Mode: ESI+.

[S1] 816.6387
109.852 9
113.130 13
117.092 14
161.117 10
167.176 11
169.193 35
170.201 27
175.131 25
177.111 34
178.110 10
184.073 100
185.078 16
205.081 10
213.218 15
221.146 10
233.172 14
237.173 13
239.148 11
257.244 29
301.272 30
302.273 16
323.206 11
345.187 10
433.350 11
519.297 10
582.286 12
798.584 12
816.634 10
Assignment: A weak lead: PC 38:1, C46H90NO8P, [M+H]+. A better scan would help confirm this. RT = 11.4 min.
Peak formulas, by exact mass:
  m/z 301.272 C18H37O3+
  m/z 184.073 C5H15NO4P+
  m/z 175.131 C9H19O3+
  m/z 169.193 C12H25+
  m/z 161.117 C8H17O3+
  m/z 117.092 C6H13O2+

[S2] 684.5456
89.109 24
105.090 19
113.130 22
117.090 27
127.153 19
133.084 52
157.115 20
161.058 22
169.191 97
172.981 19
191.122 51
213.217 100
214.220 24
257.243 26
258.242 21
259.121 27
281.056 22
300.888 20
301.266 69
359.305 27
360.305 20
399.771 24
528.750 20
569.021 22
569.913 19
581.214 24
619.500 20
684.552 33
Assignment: Low-mass fragments fit 105.090 C5H13O2+. No formula scored well. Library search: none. RT = 11.8 min

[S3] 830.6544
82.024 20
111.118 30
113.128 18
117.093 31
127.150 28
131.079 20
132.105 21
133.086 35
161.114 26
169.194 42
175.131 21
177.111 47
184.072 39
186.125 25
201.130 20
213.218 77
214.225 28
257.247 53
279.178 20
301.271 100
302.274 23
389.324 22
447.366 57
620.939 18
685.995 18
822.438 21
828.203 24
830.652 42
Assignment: Tentative composition C47H93NO8P+. This spectrum alone may not be enough to confirm it. RT = 11.9 min

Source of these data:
Organism: Homo sapiens
MS platform: maXis
Study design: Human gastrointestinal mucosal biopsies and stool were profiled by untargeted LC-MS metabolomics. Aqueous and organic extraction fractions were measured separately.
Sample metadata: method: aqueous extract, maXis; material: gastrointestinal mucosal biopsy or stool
Dataset: Human dataset
